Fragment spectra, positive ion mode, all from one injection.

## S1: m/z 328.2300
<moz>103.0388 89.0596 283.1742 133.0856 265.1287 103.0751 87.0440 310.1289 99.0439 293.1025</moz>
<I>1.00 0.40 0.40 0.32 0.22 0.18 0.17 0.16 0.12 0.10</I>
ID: Low-mass fragments fit 103.0751 C5H11O2+, 103.0388 C4H7O3+, 99.0439 C5H7O2+, 89.0596 C4H9O2+, 87.0440 C4H7O2+. Often a marker: 89.0596 (polyethylene glycol unit); isomers are possible. No confident formula. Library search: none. Retention 153 s.

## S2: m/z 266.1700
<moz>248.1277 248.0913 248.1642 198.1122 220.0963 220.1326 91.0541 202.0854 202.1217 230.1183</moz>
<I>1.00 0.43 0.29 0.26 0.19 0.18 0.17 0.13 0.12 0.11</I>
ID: Low-mass fragments fit 91.0541 C7H7+. Often a marker: 91.0541 (benzyl or tropylium); isomers are possible. No confident formula. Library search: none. Retention 154 s.

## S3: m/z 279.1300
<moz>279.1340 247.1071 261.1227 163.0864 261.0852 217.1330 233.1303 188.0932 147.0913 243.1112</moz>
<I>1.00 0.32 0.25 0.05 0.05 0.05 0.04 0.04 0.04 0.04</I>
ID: No confident formula. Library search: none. Retention 155 s.

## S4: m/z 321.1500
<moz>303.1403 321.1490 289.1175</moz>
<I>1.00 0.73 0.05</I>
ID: Mass differences fit H2O to 303.1403. No confident formula. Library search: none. Retention 156 s.

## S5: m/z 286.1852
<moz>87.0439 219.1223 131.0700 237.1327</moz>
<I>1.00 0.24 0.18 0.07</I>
<annotation>"C4H7O2+" "C10H19O5+" "C6H11O3+" "C10H21O6+"</annotation>
ID: Likely formula C11H24O7 ([M+NH4]+, ion C11H28NO7+). Estimated probability 0.70. Retention 159 s.
Candidates for C11H24O7 [M+NH4]+, with the chance of each: COC(O)COCCOCCOCCOCCO: 0.15; not listed: 0.85

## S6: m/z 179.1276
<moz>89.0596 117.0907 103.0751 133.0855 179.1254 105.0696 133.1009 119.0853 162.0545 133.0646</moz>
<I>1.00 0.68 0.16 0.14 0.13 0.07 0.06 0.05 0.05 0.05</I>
<annotation>"C4H9O2+" "C6H13O2+" "C5H11O2+" "" "C8H19O4+ (precursor)" "" "" "" "" ""</annotation>
ID: Tentatively 2-[2-(2-Ethoxyethoxy)ethoxy]ethanol, CCOCCOCCOCCO or a related isomer (C8H18O4, [M+H]+). Class: Organooxygen compounds. Estimated probability 0.56. Retention 162 s.
Candidates for C8H18O4 [M+H]+, with the chance of each: 2-[2-(2-Ethoxyethoxy)ethoxy]ethanol, CCOCCOCCOCCO: 0.28; not listed: 0.72

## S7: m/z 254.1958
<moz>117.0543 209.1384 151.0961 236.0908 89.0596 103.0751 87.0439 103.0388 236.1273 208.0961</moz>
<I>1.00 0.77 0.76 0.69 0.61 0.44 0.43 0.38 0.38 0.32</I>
<annotation>"C5H9O3+" "C9H21O5+" "C6H15O4+" "" "C4H9O2+" "C5H11O2+" "C4H7O2+" "C4H7O3+" "" ""</annotation>
ID: Best ion formula, uncertain: C11H28NO5+. Estimated probability 0.59. Retention 162 s.

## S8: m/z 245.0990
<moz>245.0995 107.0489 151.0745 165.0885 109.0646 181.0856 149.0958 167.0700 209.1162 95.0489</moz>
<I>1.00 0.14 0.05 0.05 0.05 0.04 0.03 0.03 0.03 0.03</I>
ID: Low-mass fragments fit 109.0646 C7H9O+, 107.0489 C7H7O+, 95.0489 C6H7O+. No confident formula. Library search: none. Retention 163 s.

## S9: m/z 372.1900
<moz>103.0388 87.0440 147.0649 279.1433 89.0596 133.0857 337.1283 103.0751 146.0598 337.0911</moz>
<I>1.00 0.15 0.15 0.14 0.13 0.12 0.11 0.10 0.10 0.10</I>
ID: Low-mass fragments fit 147.0649 C6H11O4+, 103.0751 C5H11O2+, 103.0388 C4H7O3+, 89.0596 C4H9O2+, 87.0440 C4H7O2+. No confident formula. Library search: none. Retention 165 s.

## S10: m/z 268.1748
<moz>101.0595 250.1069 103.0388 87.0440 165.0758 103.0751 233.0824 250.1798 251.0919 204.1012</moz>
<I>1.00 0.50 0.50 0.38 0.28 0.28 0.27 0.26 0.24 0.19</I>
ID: Low-mass fragments fit 103.0751 C5H11O2+. No confident formula. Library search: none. Retention 168 s.

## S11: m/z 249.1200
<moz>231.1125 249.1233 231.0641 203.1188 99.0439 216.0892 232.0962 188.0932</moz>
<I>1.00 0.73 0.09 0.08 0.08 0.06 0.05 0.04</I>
<annotation>"C13H15N2O2+" "C13H17N2O3+ (precursor)" "" "" "C5H7O2+" "" "C13H14NO3+" ""</annotation>
ID: Likely formula C13H16N2O3 ([M+H]+, ion C13H17N2O3+). Estimated probability 0.82. Retention 170 s.

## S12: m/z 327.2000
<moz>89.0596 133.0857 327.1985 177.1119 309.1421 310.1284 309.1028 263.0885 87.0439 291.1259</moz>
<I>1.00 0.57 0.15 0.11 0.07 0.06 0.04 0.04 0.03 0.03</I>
<annotation>"C4H9O2+" "" "C14H31O8+ (precursor)" "C8H17O4+" "" "" "" "" "" ""</annotation>
ID: Tentatively heptaethylene glycol, OCCOCCOCCOCCOCCOCCOCCO or a related isomer (C14H30O8, [M+H]+). Estimated probability 0.70. Retention 173 s.
Candidates for C14H30O8 [M+H]+, with the chance of each: heptaethylene glycol, OCCOCCOCCOCCOCCOCCOCCO: 0.14; not listed: 0.86

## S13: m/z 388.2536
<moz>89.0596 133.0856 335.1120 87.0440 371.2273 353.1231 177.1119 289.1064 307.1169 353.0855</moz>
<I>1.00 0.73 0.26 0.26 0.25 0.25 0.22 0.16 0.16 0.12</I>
<annotation>"C4H9O2+" "" "" "C4H7O2+" "C16H35O9+" "" "C8H17O4+" "" "" ""</annotation>
ID: [M+NH4]+ of C16H34O9; best candidate, uncertain: Octaethylene glycol, OCCOCCOCCOCCOCCOCCOCCOCCO. Class: Organooxygen compounds. Estimated probability 0.60. Retention 173 s.
Candidates for C16H34O9 [M+NH4]+, with the chance of each: Octaethylene glycol, OCCOCCOCCOCCOCCOCCOCCOCCO: 0.60; not listed: 0.40

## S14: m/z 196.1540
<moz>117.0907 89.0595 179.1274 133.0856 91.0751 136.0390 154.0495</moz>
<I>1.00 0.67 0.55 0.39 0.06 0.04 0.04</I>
<annotation>"C6H13O2+ from *CCOCCOCC" "C4H9O2+" "C8H19O4+" "" "C4H11O2+" "" ""</annotation>
ID: Likely 2-[2-(2-Ethoxyethoxy)ethoxy]ethanol, CCOCCOCCOCCO (C8H18O4, [M+NH4]+). Class: Organooxygen compounds. Estimated probability 0.74. Retention 174 s.
Candidates for C8H18O4 [M+NH4]+, with the chance of each: 2-[2-(2-Ethoxyethoxy)ethoxy]ethanol, CCOCCOCCOCCO: 0.74; not listed: 0.26

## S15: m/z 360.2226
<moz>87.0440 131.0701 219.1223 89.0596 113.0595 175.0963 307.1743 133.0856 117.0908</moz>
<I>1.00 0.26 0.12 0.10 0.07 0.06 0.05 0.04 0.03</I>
<annotation>"C4H7O2+" "C6H11O3+" "" "C4H9O2+" "C6H9O2+" "C8H15O4+" "C14H27O7+" "" ""</annotation>
ID: Best ion formula, uncertain: C14H34NO9+. This ion alone may not settle the call. Estimated probability 0.72. Retention 176 s.

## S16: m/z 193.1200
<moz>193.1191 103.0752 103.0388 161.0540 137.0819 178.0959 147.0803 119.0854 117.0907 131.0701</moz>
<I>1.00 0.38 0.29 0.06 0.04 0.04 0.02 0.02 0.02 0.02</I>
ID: Low-mass fragments fit 137.0819 C6H9N4+, 103.0752 C5H11O2+, 103.0388 C4H7O3+. No confident formula. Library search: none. Retention 177 s.

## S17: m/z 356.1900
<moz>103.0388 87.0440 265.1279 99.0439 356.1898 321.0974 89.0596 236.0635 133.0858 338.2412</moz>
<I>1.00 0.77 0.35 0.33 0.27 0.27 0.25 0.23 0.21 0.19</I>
<annotation>"C4H7O3+" "C4H7O2+" "C11H21O7+" "C5H7O2+" "C14H30NO9+ (precursor)" "" "C4H9O2+" "" "" ""</annotation>
ID: Likely formula C14H26O9 ([M+NH4]+, ion C14H30NO9+). Estimated probability 0.76. Retention 180 s.
Candidates for C14H26O9 [M+NH4]+, with the chance of each: CCOC(=O)COCCOCCOCCOCCOCC(=O)O: 0.21; not listed: 0.79

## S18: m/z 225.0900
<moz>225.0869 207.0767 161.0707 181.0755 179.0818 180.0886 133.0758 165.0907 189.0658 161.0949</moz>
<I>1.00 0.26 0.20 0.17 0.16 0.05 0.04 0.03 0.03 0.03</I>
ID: Low-mass fragments fit 133.0758 C8H9N2+. No confident formula. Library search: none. Retention 180 s.

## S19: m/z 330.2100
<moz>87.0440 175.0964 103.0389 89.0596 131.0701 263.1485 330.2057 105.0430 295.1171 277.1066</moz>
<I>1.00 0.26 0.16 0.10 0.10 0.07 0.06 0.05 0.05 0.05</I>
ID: Low-mass fragments fit 131.0701 C6H11O3+, 103.0389 C4H7O3+, 89.0596 C4H9O2+, 87.0440 C4H7O2+. Candidate ion formulas, none certain: C17H32NO3S+ (score 0.11, explains 53%). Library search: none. Retention 181 s.

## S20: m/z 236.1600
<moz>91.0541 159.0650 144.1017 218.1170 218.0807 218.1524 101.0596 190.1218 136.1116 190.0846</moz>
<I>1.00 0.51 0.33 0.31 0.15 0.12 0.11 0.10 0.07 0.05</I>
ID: Low-mass fragments fit 144.1017 C7H14NO2+, 101.0596 C5H9O2+. Candidate ion formulas, none certain: C9H22N3O4+ (score 0.26, explains 31%). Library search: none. Retention 182 s.

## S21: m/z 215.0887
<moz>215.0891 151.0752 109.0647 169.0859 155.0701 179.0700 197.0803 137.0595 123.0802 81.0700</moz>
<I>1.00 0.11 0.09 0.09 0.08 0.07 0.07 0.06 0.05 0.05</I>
<annotation>"C8H16NaO5+ (precursor)" "" "C7H9O+" "" "C8H11O3+" "" "" "C8H9O2+" "C8H11O+" "C6H9+"</annotation>
ID: Likely formula C8H16O5 ([M+Na]+, ion C8H16NaO5+). This ion alone may not settle the call. Estimated probability 0.87. Retention 184 s.

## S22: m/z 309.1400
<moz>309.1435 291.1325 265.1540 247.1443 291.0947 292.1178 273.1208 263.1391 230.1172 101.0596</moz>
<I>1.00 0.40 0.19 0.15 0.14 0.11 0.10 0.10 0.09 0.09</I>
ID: Reads as metal adduct ion. Estimated probability 0.69. Retention 186 s.

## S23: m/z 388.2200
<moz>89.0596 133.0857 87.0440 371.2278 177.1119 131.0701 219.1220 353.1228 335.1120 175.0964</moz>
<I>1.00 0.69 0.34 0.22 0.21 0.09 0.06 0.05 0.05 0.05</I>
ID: Low-mass fragments fit 131.0701 C6H11O3+, 89.0596 C4H9O2+, 87.0440 C4H7O2+. Often a marker: 89.0596 (polyethylene glycol unit); isomers are possible. No confident formula. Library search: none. Retention 187 s.

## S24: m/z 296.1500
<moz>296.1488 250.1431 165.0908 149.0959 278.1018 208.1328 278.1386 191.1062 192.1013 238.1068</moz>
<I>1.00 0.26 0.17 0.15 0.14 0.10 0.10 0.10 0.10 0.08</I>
<annotation>"C15H22NO5+ (precursor)" "C14H20NO3+" "C10H13O2+" "C10H13O+" "" "C12H18NO2+" "C15H20NO4+" "C12H15O2+" "C11H14NO2+" "C12H16NO4+"</annotation>
ID: Likely formula C15H21NO5 ([M+H]+, ion C15H22NO5+). Estimated probability 0.86. Retention 189 s.

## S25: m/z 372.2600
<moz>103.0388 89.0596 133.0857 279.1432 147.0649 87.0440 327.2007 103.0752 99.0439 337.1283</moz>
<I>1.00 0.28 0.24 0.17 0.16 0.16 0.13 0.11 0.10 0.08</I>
<annotation>"C4H7O3+" "C4H9O2+" "" "" "C6H11O4+" "C4H7O2+" "C14H31O8+" "C5H11O2+" "C5H7O2+" ""</annotation>
ID: Likely formula C16H34O8 ([M+NH4]+, ion C16H38NO8+). Estimated probability 0.80. Retention 190 s.
Candidates for C16H34O8 [M+NH4]+, with the chance of each: CCOCCOCCOCCOCCOCCOCCOCCO: 0.13; not listed: 0.87

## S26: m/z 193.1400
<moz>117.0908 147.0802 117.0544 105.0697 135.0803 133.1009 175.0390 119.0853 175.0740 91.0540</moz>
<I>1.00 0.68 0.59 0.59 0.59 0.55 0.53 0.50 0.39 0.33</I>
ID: Low-mass fragments fit 117.0908 C6H13O2+. No confident formula. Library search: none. Retention 192 s.

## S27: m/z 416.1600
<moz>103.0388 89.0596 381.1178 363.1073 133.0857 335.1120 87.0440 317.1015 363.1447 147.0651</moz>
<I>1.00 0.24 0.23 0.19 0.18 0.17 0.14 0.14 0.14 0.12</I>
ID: Low-mass fragments fit 147.0651 C6H11O4+, 103.0388 C4H7O3+, 89.0596 C4H9O2+, 87.0440 C4H7O2+. Often a marker: 89.0596 (polyethylene glycol unit); isomers are possible. No confident formula. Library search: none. Retention 192 s.

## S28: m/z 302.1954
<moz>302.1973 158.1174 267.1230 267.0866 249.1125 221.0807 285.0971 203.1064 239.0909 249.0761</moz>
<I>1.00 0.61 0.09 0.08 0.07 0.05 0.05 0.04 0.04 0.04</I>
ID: Candidate ion formulas, none certain: C15H28NO5+ (score 0.62, explains 44%). Top candidate: [M+H]+ of C15H27NO5. If C15H28NO5+: assigned ions: 203.1064 C13H15O2+, 158.1174 C8H16NO2+. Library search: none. Retention 193 s.

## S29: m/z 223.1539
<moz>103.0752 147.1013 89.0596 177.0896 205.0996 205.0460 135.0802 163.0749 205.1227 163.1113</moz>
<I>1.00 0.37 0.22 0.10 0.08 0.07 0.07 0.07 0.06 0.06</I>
<annotation>"C5H11O2+" "C7H15O3+" "C4H9O2+" "" "" "" "C9H11O+" "" "" ""</annotation>
ID: Tentatively Tetraglyme, COCCOCCOCCOCCOC or a related isomer (C10H22O5, [M+H]+). Estimated probability 0.69. Retention 194 s.
Candidates for C10H22O5 [M+H]+, with the chance of each: Tetraglyme, COCCOCCOCCOCCOC: 0.19; not listed: 0.81

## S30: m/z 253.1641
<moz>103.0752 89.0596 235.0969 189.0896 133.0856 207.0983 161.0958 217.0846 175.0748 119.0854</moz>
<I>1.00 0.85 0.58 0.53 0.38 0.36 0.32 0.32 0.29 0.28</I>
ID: Low-mass fragments fit 103.0752 C5H11O2+, 89.0596 C4H9O2+. Often a marker: 89.0596 (polyethylene glycol unit); isomers are possible. No confident formula. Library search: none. Retention 196 s.

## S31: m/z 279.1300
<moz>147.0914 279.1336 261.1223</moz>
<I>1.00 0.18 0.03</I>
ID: Candidate ion formulas, none certain: C9H19N4O6+ (score 0.09, explains 37%). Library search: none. Retention 197 s.

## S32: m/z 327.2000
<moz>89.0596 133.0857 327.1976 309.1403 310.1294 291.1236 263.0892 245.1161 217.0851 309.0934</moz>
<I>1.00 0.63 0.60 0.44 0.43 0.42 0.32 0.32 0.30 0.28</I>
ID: [M+H]+ of C14H30O8; best candidate, uncertain: heptaethylene glycol, OCCOCCOCCOCCOCCOCCOCCO. Retention 198 s.

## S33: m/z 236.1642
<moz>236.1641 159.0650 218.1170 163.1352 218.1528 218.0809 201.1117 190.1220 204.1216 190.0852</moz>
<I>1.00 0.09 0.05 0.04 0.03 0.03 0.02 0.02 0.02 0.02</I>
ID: Best ion formula, uncertain: C14H22NO2+. Retention 198 s.

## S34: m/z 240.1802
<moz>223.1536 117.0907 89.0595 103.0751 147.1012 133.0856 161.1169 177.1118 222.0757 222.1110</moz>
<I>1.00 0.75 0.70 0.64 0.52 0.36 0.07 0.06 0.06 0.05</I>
<annotation>"C10H23O5+" "C6H13O2+" "C4H9O2+" "C5H11O2+" "C7H15O3+" "" "C8H17O3+" "C8H17O4+" "" ""</annotation>
ID: [M+NH4]+ of C10H22O5; best candidate, uncertain: 3,6,9,12-Tetraoxatetradecan-1-ol, CCOCCOCCOCCOCCO. Class: Organooxygen compounds. Estimated probability 0.65. Retention 198 s.
Candidates for C10H22O5 [M+NH4]+, with the chance of each: 3,6,9,12-Tetraoxatetradecan-1-ol, CCOCCOCCOCCOCCO: 0.65; not listed: 0.35
